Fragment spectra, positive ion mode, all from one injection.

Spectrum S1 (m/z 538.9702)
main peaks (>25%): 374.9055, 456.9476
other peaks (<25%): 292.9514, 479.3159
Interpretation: Reads as inorganic or metal-containing ion. (p = 0.65). Retention time: 167 s.

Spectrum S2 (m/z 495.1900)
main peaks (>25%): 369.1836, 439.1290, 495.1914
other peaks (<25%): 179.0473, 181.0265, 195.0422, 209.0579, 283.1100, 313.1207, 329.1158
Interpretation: Precursor loses C4H8 to 439.1290. Ranked ion formulas (unconfirmed): C21H37O9P2+, score 0.44. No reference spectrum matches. Retention time: 259 s.

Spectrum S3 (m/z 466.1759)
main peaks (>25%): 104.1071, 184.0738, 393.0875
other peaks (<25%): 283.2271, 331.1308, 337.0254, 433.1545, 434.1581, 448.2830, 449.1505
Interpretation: Low-mass fragments fit 104.1071 C5H14NO+. Often a marker: 104.1071 (choline); isomers are possible. Ranked ion formulas (unconfirmed): C19H34NO8P2+, score 0.19. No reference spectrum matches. Retention time: 300 s.

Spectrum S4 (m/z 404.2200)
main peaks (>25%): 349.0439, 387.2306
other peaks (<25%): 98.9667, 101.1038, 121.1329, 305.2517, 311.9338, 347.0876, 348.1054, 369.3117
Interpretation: Tentative composition C22H26N7O+. This scan alone may not settle the call. Some main peaks are unassigned, so the spectrum may be mixed. Retention time: 275 s.

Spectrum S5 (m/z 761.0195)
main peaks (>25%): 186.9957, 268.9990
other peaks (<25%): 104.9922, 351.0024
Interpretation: Likely salt cluster ion: C18H27O18Na10+. (p = 0.85). Retention time: 161 s.

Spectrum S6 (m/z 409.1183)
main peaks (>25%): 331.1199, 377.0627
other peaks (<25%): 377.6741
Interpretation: Reads as metal adduct ion. This scan alone may not settle the call. (p = 0.79). Retention time: 254 s.

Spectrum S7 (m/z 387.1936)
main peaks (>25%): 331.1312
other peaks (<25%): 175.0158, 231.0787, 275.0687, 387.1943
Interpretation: Precursor loses C4H8 to 331.1312. Ranked ion formulas (unconfirmed): C19H32O6P+, score 0.57; C24H28NaO3+, score 0.09. Under C19H32O6P+: fragments: 331.1312 C15H24O6P+, 275.0687 C11H16O6P+, 231.0787 C10H16O4P+, 175.0158 C6H8O4P+. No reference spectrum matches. Retention time: 244 s.

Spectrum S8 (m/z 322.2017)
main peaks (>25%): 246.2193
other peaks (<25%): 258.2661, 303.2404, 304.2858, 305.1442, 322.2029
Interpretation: Tentative composition C18H28NO4+. This scan alone may not settle the call. Retention time: 198 s.

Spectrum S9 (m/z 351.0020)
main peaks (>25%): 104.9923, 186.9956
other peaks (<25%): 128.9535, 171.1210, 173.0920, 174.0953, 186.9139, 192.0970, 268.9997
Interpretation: Likely salt cluster ion: C8H12O8Na5+. (p = 0.97). Retention time: 155 s.

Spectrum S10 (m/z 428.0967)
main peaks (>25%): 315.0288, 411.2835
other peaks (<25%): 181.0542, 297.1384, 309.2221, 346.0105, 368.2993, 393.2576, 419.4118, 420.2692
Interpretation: Tentative composition C21H23BrN3O2+. This scan alone may not settle the call. Retention time: 150 s.

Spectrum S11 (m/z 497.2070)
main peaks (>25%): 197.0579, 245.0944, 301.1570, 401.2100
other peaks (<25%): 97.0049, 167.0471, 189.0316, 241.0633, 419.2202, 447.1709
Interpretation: Tentative composition C21H39O9P2+. (p = 0.51). Retention time: 256 s.
Assigned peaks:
97.0049: CH6O3P+
167.0471: C5H12O4P+
189.0316: C7H10O4P+
197.0579: C6H14O5P+
241.0633: C11H14O4P+
245.0944: C11H18O4P+
301.1570: C15H26O4P+ loss of C6H13O5P
401.2100: C20H34O6P+ loss of CH5O3P
447.1709: C20H33O7P2+ loss of CH6O2

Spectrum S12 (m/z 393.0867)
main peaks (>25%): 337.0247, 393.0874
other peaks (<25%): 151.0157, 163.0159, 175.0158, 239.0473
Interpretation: Precursor loses C4H8 to 337.0247. Ranked ion formulas (unconfirmed): C15H23O8P2+, score 0.51; C20H19NaO5P+, score 0.13. The first would be C15H22O8P2 as [M+H]+. Under C15H23O8P2+: fragment formulas: 337.0247 C11H15O8P2+, 163.0159 C5H8O4P+. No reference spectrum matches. Retention time: 288 s.

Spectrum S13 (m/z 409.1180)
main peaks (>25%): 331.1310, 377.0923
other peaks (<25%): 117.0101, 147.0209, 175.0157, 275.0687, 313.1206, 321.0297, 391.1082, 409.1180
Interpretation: Reads as metal adduct ion. (p = 0.80). Retention time: 222 s.

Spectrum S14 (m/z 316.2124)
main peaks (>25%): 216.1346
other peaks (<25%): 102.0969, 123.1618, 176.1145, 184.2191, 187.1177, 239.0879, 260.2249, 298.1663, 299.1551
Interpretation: Tentative composition C16H30NO5+. This scan alone may not settle the call. Retention time: 189 s.

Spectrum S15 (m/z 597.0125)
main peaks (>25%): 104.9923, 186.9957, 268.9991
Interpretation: Likely salt cluster ion: C14H21O14Na8+. (p = 0.94). Retention time: 159 s.

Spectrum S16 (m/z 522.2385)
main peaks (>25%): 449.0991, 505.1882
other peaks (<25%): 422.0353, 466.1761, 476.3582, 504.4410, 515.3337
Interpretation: Tentative composition C32H32N3O4+. This scan alone may not settle the call. Some main peaks are unassigned, so the spectrum may be mixed. Retention time: 306 s.

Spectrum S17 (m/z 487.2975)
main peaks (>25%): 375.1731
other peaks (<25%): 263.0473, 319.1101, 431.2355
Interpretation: Tentatively CC(C)(C)c1cc2c(c(C(C)(C)C)c1)OP(=O)(O)Oc1c(cc(C(C)(C)C)cc1C(C)(C)C)C2 (C29H43O4P, [M+H]+). Class: Organic phosphoric acids and derivatives. (p = 0.54). Retention time: 303 s.
Assigned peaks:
319.1101: C17H20O4P+ loss of C12H24
375.1731: C21H28O4P+ loss of C8H16
431.2355: C25H36O4P+ loss of C4H8
Structure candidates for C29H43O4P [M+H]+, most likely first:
54% CC(C)(C)c1cc2c(c(C(C)(C)C)c1)OP(=O)(O)Oc1c(cc(C(C)(C)C)cc1C(C)(C)C)C2
4% CC(C)(C)c1ccc2c(C(C)(C)C)c1Cc1c(C(C)(C)C)ccc(c1C(C)(C)C)OP(=O)(O)O2
4% COP1(=O)Oc2c(cc(C(C)(C)C)cc2C(C)(C)C)-c2cc(C(C)(C)C)cc(C(C)(C)C)c2O1
4% CC(C)(C)c1cc2c(c(C(C)(C)C)c1)Cc1c(cc(C(C)(C)C)cc1C(C)(C)C)OP(=O)(O)O2
34% other

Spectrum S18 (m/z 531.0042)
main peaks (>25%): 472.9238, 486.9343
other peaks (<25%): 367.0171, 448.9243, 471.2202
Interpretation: Reads as inorganic or metal-containing ion. (p = 0.80). Retention time: 166 s.

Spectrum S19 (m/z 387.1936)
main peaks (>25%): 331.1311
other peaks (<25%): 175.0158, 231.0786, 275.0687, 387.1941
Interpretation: Tentative composition C22H23N6O+. This ion alone may not settle the call. (p = 0.52). Retention time: 269 s.
Assigned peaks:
331.1311: C18H15N6O+ loss of C4H8
387.1941: precursor

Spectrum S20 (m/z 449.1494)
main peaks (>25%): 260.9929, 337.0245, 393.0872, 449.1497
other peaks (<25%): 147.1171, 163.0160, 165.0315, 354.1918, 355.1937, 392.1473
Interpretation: Precursor loses C4H8 to 393.0872. Low-mass fragments fit 147.1171 C11H15+. No confident formula. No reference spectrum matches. Retention time: 282 s.

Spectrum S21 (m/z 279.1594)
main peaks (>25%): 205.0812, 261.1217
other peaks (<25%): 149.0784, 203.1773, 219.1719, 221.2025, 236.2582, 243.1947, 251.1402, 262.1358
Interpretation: The ion is C16H23O4+. This scan alone may not settle the call. Some main peaks are unassigned, so the spectrum may be mixed. Retention time: 205 s.

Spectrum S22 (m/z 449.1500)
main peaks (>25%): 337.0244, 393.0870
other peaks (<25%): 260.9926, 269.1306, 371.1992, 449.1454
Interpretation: Precursor loses C4H8 to 393.0870. Ranked ion formulas (unconfirmed): C20H25N4O6S+, score 0.17. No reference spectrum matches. Retention time: 193 s.

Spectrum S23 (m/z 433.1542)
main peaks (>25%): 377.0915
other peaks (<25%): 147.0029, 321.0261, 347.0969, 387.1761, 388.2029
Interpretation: Precursor loses C4H8 to 377.0915. Ranked ion formulas (unconfirmed): C20H25N4O5S+, score 0.12. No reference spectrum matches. Retention time: 248 s.

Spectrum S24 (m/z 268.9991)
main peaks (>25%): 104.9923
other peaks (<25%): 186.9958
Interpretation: Likely salt cluster ion: C6H9O6Na4+. (p = 0.97). Retention time: 170 s.

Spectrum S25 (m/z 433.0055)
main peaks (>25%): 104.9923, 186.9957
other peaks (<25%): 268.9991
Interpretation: Likely salt cluster ion: C10H15O10Na6+. (p = 0.87). Retention time: 158 s.

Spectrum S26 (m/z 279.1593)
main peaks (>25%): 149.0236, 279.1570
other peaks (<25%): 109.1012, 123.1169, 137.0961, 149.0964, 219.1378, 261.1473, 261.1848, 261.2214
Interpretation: C16H23O4+; most likely C16H22O4 as [M+H]+. No structure assigned. Class: Benzene and substituted derivatives. (p = 1.00). Retention time: 227 s.
Assigned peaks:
109.1012: C8H13+ loss of C8H10O4
123.1169: C9H15+ loss of C7H8O4
137.0961: C9H13O+ loss of C7H10O3
149.0236: C8H5O3+ loss of C8H18O
149.0964: C10H13O+ loss of C6H10O3
219.1378: C14H19O2+ loss of C2H4O2
279.1570: precursor
Structure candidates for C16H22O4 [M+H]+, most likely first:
30% Dibutyl phthalate, CCCCOC(=O)c1ccccc1C(=O)OCCCC
7% Octyl hydrogen phthalate, CCCCCCCCOC(=O)c1ccccc1C(=O)O
5% MEHP, CCCCC(CC)COC(=O)c1ccccc1C(=O)O
3% Diisobutyl phthalate, CC(C)COC(=O)c1ccccc1C(=O)OCC(C)C
55% other

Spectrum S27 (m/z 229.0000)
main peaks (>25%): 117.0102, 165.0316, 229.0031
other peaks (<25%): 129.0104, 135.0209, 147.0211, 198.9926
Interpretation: Likely calcium adduct ion: CaC5H7N3O5+. (p = 0.56). Retention time: 141 s.

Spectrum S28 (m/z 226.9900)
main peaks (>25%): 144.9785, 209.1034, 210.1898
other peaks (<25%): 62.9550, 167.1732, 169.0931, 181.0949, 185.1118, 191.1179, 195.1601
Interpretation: Reads as inorganic or metal-containing ion. This scan alone may not settle the call. (p = 0.67). Retention time: 169 s.

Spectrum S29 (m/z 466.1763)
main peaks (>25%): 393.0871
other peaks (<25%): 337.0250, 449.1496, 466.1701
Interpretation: Ranked ion formulas (unconfirmed): C28H24N3O4+, score 0.80. Under C28H24N3O4+: peaks explained: 449.1496 C28H21N2O4+, 393.0871 C24H13N2O4+. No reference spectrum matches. Retention time: 182 s.

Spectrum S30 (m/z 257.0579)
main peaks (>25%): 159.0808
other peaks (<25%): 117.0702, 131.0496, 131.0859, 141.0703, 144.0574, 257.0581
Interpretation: Precursor loses H3PO4 to 159.0808. Ranked ion formulas (unconfirmed): C11H14O5P+, score 0.55; C12H14ClO4+, score 0.35; C13H14KO3+, score 0.10. The first would be C11H13O5P as [M+H]+. Under C11H14O5P+: assigned ions: 159.0808 C11H11O+, 131.0859 C10H11+, 131.0496 C9H7O+. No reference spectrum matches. Retention time: 178 s.

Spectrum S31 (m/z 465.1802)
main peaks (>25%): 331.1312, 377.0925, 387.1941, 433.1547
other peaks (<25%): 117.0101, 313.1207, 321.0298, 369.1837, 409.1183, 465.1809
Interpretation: Precursor loses CH4O to 433.1547, C4H8 to 409.1183. Ranked ion formulas (unconfirmed): C20H35O8P2+, score 0.66. The first would be C20H34O8P2 as [M+H]+. Under C20H35O8P2+: fragment formulas: 433.1547 C19H31O7P2+, 409.1183 C16H27O8P2+, 377.0925 C15H23O7P2+, 369.1837 C19H30O5P+, 321.0298 C11H15O7P2+, 313.1207 C15H22O5P+. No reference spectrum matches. Retention time: 251 s.

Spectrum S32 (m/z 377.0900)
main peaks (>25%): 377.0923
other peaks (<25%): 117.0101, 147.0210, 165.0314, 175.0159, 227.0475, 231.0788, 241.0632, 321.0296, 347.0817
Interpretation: Likely calcium adduct ion: CaC17H21O7+. (p = 0.78). Retention time: 256 s.

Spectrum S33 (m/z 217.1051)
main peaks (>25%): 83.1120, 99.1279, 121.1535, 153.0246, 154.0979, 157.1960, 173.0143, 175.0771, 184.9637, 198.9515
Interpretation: Low-mass fragments fit 154.0979 C7H12N3O+. No confident formula. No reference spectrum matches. Retention time: 152 s.

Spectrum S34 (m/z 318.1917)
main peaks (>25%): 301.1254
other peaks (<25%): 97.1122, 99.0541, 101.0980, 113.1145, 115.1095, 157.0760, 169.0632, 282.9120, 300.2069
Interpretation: The ion is C15H28NO6+. This scan alone may not settle the call. Some main peaks are unassigned, so the spectrum may be mixed. Retention time: 229 s.

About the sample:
Mass spectrometer: LTQ Velos ETD
Run type: pooled QC
Method: LC-MS/MS lipidomics, positive mode
Data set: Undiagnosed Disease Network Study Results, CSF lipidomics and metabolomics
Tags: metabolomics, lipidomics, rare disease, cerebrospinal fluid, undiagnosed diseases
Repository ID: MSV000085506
